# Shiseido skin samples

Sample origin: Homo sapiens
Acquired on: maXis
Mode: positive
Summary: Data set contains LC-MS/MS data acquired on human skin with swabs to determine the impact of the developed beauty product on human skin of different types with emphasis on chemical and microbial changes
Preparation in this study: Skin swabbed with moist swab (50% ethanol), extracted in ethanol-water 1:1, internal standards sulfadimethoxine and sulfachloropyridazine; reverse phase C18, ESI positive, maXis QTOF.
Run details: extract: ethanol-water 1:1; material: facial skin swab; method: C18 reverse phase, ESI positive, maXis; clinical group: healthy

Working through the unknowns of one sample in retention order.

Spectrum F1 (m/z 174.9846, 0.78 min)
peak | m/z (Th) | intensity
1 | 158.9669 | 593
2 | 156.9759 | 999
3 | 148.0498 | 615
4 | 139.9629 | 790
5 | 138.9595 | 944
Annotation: Likely inorganic or metal-containing ion. Confidence 0.80.

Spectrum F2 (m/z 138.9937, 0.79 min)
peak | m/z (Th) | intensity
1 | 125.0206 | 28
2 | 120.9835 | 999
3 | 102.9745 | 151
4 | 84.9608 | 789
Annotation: Likely calcium adduct ion: CaCH7O5+. Confidence 0.79.

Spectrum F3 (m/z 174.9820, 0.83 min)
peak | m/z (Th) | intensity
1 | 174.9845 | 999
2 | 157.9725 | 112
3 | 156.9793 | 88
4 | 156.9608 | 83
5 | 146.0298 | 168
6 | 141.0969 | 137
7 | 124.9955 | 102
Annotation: Likely inorganic or metal-containing ion. This scan alone may not settle the call. Confidence 0.77.

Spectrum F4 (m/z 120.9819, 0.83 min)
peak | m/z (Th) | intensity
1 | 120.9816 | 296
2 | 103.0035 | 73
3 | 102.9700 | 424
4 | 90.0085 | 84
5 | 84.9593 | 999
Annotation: Likely inorganic or metal-containing ion. This scan alone may not settle the call. Confidence 0.77.

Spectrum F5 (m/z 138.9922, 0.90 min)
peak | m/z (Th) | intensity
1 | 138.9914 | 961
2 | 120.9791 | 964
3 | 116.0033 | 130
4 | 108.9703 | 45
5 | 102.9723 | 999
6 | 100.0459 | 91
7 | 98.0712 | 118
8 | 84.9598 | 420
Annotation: Likely calcium adduct ion: CaCH7O5+. Confidence 0.79.

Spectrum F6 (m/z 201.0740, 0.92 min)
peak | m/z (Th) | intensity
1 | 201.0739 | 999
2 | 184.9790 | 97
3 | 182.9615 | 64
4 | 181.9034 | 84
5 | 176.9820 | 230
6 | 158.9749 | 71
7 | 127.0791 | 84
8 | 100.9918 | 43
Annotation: Likely inorganic or metal-containing ion. This scan alone may not settle the call. Confidence 0.76.

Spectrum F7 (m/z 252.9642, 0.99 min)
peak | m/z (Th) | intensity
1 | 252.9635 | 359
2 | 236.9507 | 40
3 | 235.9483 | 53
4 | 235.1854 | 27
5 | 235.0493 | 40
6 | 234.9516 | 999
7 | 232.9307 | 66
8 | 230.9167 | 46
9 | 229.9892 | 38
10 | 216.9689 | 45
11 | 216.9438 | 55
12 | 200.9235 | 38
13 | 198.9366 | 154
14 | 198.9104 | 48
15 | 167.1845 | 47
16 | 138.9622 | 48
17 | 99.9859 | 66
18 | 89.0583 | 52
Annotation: Likely inorganic or metal-containing ion. This scan alone may not settle the call. Confidence 0.78.

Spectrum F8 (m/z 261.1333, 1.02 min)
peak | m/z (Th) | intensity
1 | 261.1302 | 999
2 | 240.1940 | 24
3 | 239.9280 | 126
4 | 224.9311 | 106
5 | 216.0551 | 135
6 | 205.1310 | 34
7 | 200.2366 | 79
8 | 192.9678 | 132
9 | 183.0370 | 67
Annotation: Tentative composition C10H22NaO6+. Another ion of the same compound would help confirm this.
